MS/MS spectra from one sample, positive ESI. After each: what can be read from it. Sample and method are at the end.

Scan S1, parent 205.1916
strong (>30%): 130.123 [C7H16NO+ (loss of C3H9NO)] 84.081 [C5H10N+] 130.087
medium (5-30%): 122.925 72.081 [C4H10N+] 205.192 [C10H25N2O2+ precursor] 116.107 [C6H14NO+ (loss of C4H11NO)] 142.087 70.065 [C4H8N+] 170.081 160.097 139.059 128.071 84.045 [C4H6NO+]
Ion formula probably C10H25N2O2+. Eluted at 0.2 min.
Candidates for C10H24N2O2 [M+H]+, with the chance of each: 3-[4-(3-hydroxypropylamino)butylamino]propan-1-ol, OCCCNCCCCNCCCO (0.09); 1-[4-(3-hydroxypropylamino)butylamino]propan-2-ol, CC(O)CNCCCCNCCCO (0.04); none of these (0.87)

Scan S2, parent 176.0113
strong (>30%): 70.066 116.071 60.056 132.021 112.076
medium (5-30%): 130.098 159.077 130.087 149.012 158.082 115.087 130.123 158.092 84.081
Ion formula probably C7H7KNO2+. This ion alone may not settle the call. Some main peaks are unassigned, so the spectrum may be mixed. Eluted at 0.2 min.

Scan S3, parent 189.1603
strong (>30%): 100.076 [C5H10NO+ (loss of C4H11NO)] 189.160 [C9H21N2O2+ precursor]
medium (5-30%): 144.139 [C8H18NO+ (loss of CH3NO)] 85.065 [C5H9O+] 60.081 [C3H10N+] 72.081 [C4H10N+] 101.079 114.092 [C6H12NO+ (loss of C3H9NO)]
weak (<5%): 84.081 [C5H10N+] 126.092 [C7H12NO+ (loss of C2H9NO)] 172.133 171.149 129.103 130.087
Ion formula probably C9H21N2O2+. A better scan would help confirm this. Eluted at 0.3 min.

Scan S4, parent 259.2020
strong (>30%): 173.129 [C8H17N2O2+ (loss of C5H10O)] 84.081 [C5H10N+] 259.202 [C13H27N2O3+ precursor] 127.051 [C5H7N2O2+] 130.087 [C6H12NO2+]
medium (5-30%): 180.102 86.097 [C5H12N+] 99.044 [C5H7O2+] 163.076 112.112 [C7H14N+] 72.081 [C4H10N+] 70.065 [C4H8N+] 126.092 [C7H12NO+] 156.102 [C8H14NO2+]
Composition C13H27N2O3+; not identified further. A better scan would help confirm this. Eluted at 0.4 min.

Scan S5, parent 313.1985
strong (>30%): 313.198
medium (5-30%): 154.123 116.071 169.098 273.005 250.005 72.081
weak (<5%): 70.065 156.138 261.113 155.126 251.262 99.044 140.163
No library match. No formula scored well. Small ions: 156.138 C9H18NO+, 154.123 C9H16NO+, 99.044 C5H7O2+, 72.081 C4H10N+, 70.065 C4H8N+. Possible markers: 70.065 (proline immonium). Eluted at 2.6 min.

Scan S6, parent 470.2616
strong (>30%): 157.109 [C6H13N4O+] 98.060 [C5H8NO+] 255.102 [C16H15O3+] 297.112 [C18H17O4+] 101.071 [C4H9N2O+] 115.087 [C5H11N2O+] 183.113 [C9H15N2O2+] 72.081 [C4H10N+]
medium (5-30%): 84.045 [C4H6NO+] 339.167 [C15H23N4O5+] 97.076 [C5H9N2+] 315.123 [C18H19O5+] 211.108 [C10H15N2O3+] 242.150 [C11H20N3O3+]
Likely formula C21H35N5O7 ([M+H]+, ion C21H36N5O7+). A better scan would help confirm this. Eluted at 2.8 min.

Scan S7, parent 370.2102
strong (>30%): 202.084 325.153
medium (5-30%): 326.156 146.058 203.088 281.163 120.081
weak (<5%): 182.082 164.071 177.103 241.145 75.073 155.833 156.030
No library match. No formula scored well. Losses from the precursor: C2H7N to 325.153. Small ions: 120.081 C8H10N+. Eluted at 2.9 min.

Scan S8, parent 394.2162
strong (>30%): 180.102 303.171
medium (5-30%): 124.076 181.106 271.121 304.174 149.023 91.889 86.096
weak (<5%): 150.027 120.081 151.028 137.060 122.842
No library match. Formula candidates: C20H32N3O3S+, score 0.61. If right, neutral C20H31N3O3S, [M+H]+. Under C20H32N3O3S+: main product ions: 303.171 C17H23N2O3+, 180.102 C10H14NO2+, 149.023 C8H5O3+, 124.076 C7H10NO+, 86.096 C5H12N+. Eluted at 3.0 min.

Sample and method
Organism or sample type: Homo sapiens
Acquired on: Q Exactive
Preparation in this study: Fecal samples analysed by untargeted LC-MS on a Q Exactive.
Clinical group: inflammatory bowel disease
Material: feces
Dataset: IBD Stool Samples Metabolomics
